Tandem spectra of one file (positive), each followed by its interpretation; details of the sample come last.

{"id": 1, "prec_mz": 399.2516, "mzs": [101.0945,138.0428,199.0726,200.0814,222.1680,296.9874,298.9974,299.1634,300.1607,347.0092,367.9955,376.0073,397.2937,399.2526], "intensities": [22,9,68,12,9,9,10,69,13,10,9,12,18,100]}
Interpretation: Ion formula C18H40O7P+; adduct and structure open. Retention 6.1 min.

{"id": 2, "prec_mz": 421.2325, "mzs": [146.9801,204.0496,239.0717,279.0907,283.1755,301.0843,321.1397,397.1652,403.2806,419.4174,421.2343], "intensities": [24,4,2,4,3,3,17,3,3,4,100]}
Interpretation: Ion formula C18H39NaO7P+; adduct and structure open. A better scan would help confirm this. Retention 6.1 min.

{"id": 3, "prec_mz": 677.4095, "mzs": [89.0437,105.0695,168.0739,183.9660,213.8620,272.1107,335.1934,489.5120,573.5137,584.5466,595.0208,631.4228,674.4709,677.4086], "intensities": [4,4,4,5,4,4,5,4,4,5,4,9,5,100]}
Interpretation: Best ion formula, uncertain: C34H61O13+. A better scan would help confirm this. Retention 6.2 min.

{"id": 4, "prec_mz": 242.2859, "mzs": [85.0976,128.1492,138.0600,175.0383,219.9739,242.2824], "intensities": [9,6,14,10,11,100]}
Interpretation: Ion formula C16H36N+; adduct and structure open. A better scan would help confirm this. Retention 6.2 min.

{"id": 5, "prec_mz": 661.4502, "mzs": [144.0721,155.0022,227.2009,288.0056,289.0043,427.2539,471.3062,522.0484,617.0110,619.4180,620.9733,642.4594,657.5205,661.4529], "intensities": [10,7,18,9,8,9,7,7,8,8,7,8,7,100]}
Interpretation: Best ion formula, uncertain: C35H65O11+. A better scan would help confirm this. Retention 6.2 min.

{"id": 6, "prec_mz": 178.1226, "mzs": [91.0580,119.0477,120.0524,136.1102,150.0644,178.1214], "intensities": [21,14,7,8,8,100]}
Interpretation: Ion formula C11H16NO+; adduct and structure open. A better scan would help confirm this. Retention 6.2 min.

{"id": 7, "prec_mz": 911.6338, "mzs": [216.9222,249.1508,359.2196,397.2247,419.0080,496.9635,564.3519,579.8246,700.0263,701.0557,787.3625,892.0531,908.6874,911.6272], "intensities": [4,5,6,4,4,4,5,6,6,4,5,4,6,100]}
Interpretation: Best ion formula, uncertain: C45H92NaO16+. This ion alone may not settle the call. Retention 6.3 min.

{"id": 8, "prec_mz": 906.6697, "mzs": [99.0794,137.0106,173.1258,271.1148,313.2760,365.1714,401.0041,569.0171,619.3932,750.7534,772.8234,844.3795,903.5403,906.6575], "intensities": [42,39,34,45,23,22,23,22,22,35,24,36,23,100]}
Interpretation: Best ion formula, uncertain: C45H96NO16+. A better scan would help confirm this. Retention 6.3 min.

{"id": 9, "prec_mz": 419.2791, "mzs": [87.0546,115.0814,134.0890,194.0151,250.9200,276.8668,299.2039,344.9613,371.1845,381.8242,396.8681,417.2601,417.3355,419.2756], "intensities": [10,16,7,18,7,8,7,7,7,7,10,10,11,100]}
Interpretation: Best ion formula, uncertain: C25H39O5+. A better scan would help confirm this. Retention 6.4 min.

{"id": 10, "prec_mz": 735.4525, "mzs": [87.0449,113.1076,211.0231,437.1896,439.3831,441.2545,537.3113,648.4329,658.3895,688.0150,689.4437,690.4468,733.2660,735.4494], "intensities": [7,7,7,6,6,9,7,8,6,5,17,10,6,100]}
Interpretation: Precursor loses CH2O2 to 689.4437. Low-mass fragments fit 113.1076 C6H13N2+, 87.0449 C4H7O2+. Retention 6.4 min.

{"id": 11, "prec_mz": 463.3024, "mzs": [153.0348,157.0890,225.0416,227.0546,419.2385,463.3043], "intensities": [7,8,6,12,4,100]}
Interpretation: Best ion formula, uncertain: C25H44NaO6+. This ion alone may not settle the call. Retention 6.4 min.

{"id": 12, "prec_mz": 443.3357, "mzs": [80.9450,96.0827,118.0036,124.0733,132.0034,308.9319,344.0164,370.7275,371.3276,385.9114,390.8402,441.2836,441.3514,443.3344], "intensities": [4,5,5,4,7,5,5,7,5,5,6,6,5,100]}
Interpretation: Best ion formula, uncertain: C23H48NaO6+. This ion alone may not settle the call. Retention 6.6 min.

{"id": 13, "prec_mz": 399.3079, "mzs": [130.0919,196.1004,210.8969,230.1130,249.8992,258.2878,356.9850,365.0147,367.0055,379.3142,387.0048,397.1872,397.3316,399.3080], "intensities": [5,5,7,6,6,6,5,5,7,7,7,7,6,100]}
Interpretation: Best ion formula, uncertain: C21H44NaO5+. This ion alone may not settle the call. Retention 6.6 min.

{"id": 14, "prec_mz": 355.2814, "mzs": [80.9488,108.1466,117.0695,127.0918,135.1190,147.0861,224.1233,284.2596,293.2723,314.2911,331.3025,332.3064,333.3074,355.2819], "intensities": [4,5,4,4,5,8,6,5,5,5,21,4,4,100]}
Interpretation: Best ion formula, uncertain: C19H40NaO4+. This ion alone may not settle the call. Retention 6.7 min.

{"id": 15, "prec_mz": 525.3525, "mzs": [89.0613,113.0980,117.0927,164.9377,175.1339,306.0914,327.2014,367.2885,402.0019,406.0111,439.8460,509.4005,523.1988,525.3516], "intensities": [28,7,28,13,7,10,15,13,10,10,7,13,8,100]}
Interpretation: Best ion formula, uncertain: C31H50NaO5+. This ion alone may not settle the call. Retention 6.7 min.

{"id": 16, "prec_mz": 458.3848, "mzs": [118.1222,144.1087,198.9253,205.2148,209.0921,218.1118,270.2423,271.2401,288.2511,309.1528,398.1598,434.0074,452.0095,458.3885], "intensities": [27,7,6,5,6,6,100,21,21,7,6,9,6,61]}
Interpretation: Ranked ion formulas (unconfirmed): C26H52NO5+, score 0.54. Under C26H52NO5+: assigned ions: 288.2511 C16H34NO3+, 270.2423 C16H32NO2+, 118.1222 C6H16NO+. Retention 6.8 min.

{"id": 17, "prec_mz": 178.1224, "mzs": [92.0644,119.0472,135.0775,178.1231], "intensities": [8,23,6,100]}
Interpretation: Ion formula C11H16NO+; adduct and structure open. A better scan would help confirm this. Retention 7.0 min.

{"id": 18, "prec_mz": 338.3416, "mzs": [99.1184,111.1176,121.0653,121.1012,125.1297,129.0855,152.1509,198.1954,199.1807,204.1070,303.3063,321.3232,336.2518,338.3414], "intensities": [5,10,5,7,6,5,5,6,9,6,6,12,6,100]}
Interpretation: Likely formula C22H43NO ([M+H]+, ion C22H44NO+). Retention 7.1 min.

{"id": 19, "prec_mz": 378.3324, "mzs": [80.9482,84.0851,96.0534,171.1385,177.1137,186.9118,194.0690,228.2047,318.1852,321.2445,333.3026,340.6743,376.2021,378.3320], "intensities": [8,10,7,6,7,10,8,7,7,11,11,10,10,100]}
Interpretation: Best ion formula, uncertain: C22H45NNaO2+. This ion alone may not settle the call. Retention 7.1 min.

{"id": 20, "prec_mz": 356.3535, "mzs": [75.0251,97.0988,114.0878,131.0881,163.1467,233.9718,304.3105,310.3058,321.3073,331.3004,332.3043,338.3411,339.3448,354.3228], "intensities": [5,6,7,6,15,5,5,7,5,17,8,100,28,11], "ion": ["","","","","","","","","","","","C22H44NO+ (H2O lost)","",""]}
Interpretation: Likely formula C22H45NO2 ([M+H]+, ion C22H46NO2+). Retention 7.1 min.

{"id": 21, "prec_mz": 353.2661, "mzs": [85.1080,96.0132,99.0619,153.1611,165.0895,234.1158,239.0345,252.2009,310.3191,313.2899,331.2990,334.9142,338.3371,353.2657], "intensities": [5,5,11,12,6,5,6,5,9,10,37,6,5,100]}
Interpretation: Ion formula C19H38NaO4+; adduct and structure open. This ion alone may not settle the call. Retention 7.2 min.

{"id": 22, "prec_mz": 435.3573, "mzs": [98.9845,101.0691,131.0125,195.0001,197.0729,266.1348,267.1695,275.1111,295.9277,321.1497,367.2820,415.2422,433.2572,433.3508], "intensities": [100,7,7,7,8,9,10,7,9,11,7,7,7,7], "ion": ["H4O4P+","","","","","","","","","","","","",""]}
Interpretation: Best ion formula, uncertain: C24H52O4P+. A better scan would help confirm this. Retention 7.4 min.
Possible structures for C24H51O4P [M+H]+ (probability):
- Tris(2-ethylhexyl)phosphate, CCCCC(CC)COP(=O)(OCC(CC)CCCC)OCC(CC)CCCC 0.35
- didodecyl hydrogen phosphate, CCCCCCCCCCCCOP(=O)(O)OCCCCCCCCCCCC 0.04
- tetracosyl dihydrogen phosphate, CCCCCCCCCCCCCCCCCCCCCCCCOP(=O)(O)O 0.04
- trioctyl phosphate, CCCCCCCCOP(=O)(OCCCCCCCC)OCCCCCCCC 0.03
- none of these 0.54

{"id": 23, "prec_mz": 166.0962, "mzs": [83.0592,84.0443,84.0806,97.0625,107.0480,122.0834,124.0870,125.0710,125.1043,126.0541,142.9666,148.0858,149.0812,166.0977], "intensities": [6,5,7,9,8,6,100,13,7,8,4,14,8,72], "ion": ["C4H7N2+ (C4H5NO lost)","C4H6NO+ (C4H6N2 lost)","C5H10N+ (C3H2N2O lost)","","C7H7O+ (CH5N3 lost)","","C6H10N3+ (C2H2O lost)","C6H9N2O+ (C2H3N lost)","","","","C8H10N3+ (H2O lost)","","C8H12N3O+ precursor"]}
Interpretation: Likely formula C8H11N3O ([M+H]+, ion C8H12N3O+). Retention 7.4 min.
Possible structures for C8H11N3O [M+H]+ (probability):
- CC(=O)Nc1ccc(C)c(N)n1 (in silico) 0.08
- CC(=O)Nc1cc(C)cc(N)n1 (in silico) 0.04
- CC(=O)Nc1nc(N)ccc1C (in silico) 0.03
- none of these 0.85

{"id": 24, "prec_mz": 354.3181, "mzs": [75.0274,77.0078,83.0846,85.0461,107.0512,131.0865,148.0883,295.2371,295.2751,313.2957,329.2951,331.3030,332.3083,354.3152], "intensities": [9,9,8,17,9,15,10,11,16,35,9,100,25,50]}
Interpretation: Low-mass fragments fit 83.0846 C6H11+. Retention 7.5 min.

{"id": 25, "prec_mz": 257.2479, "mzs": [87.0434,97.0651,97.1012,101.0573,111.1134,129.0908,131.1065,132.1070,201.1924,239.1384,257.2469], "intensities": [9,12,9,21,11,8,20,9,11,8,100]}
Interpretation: Ion formula C16H33O2+; adduct and structure open. A better scan would help confirm this. Retention 7.6 min.

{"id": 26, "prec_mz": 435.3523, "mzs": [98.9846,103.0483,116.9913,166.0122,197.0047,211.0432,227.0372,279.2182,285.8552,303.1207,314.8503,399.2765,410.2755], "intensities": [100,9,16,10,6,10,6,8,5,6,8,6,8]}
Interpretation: Best ion formula, uncertain: C24H48N2NaO3+. A better scan would help confirm this. Retention 7.6 min.
Possible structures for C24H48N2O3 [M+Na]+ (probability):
- 2-amino-6-(octadecanoylamino)hexanoic acid, CCCCCCCCCCCCCCCCCC(=O)NCCCCC(N)C(=O)O 0.33
- none of these 0.67

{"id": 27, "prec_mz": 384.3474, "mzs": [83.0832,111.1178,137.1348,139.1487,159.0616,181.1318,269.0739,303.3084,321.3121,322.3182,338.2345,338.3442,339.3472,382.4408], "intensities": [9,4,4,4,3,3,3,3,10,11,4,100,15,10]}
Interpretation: Ion formula C23H46NO3+; adduct and structure open. A better scan would help confirm this. Retention 7.7 min.

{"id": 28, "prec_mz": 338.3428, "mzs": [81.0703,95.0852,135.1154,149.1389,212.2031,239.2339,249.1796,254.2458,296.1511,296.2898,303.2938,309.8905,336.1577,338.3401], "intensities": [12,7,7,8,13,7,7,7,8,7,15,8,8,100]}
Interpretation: Best ion formula, uncertain: C22H44NO+. A better scan would help confirm this. Retention 7.7 min.

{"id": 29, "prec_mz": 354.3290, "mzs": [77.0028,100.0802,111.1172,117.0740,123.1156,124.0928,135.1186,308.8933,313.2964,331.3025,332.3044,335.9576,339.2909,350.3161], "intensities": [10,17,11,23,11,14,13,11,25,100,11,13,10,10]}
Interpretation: Low-mass fragments fit 111.1172 C8H15+. Retention 7.7 min.

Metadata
MS platform: maXis
Study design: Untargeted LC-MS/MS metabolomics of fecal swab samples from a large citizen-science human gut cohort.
Run type: blank
Dataset: AmericanGut3K dataset
MassIVE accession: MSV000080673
